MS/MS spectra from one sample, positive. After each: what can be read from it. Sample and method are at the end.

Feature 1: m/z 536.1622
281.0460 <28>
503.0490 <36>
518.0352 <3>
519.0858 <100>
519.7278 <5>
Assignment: Reads as siloxane background ion. A better scan would help confirm this. Confidence 0.93. It comes off at 4.5 min.

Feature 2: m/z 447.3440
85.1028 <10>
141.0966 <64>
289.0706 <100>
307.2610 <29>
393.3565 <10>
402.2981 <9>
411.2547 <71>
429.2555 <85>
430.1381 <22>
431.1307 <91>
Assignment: Best ion formula, uncertain: C28H47O4+. Much of the strong signal is not assigned to this ion. It comes off at 5.8 min.

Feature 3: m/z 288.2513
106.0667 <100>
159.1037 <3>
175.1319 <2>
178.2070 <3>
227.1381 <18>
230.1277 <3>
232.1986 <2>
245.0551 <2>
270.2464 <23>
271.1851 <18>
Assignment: Best ion formula, uncertain: C16H34NO3+. Much of the strong signal is not assigned to this ion. It comes off at 5.2 min.

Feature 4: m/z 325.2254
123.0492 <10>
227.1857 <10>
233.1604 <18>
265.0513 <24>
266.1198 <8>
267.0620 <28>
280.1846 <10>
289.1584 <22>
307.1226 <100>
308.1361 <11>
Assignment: Best ion formula, uncertain: C21H29N2O+. Much of the strong signal is not assigned to this ion. It comes off at 5.7 min.

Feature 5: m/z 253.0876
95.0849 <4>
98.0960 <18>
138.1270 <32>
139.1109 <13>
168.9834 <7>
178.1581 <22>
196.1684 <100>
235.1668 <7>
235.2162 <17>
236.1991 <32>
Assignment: By mass alone: 139.1109 C9H15O+. Formula: undetermined. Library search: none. It comes off at 4.7 min.

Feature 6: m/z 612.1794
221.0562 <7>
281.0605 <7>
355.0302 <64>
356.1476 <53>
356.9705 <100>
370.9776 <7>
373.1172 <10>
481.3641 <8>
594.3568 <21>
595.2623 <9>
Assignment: Candidate ion formulas, none certain: C27H35NO13P+ 0.11. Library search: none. It comes off at 5.0 min.

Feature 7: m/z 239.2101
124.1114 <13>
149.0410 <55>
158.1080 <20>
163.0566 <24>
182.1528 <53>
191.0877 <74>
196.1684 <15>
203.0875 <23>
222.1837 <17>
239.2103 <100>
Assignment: Best ion formula, uncertain: C14H27N2O+. This spectrum alone may not be enough to confirm it. It comes off at 4.4 min.

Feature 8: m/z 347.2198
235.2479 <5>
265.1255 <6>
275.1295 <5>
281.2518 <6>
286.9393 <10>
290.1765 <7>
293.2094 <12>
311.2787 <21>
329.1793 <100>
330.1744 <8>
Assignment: The ion is C21H31O4+. A better scan would help confirm this. Much of the strong signal is not assigned to this ion. It comes off at 5.9 min.

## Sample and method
Organism: Mus musculus
Method: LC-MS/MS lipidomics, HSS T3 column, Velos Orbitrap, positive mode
Material: lung
Strain: C57BL/6J
Data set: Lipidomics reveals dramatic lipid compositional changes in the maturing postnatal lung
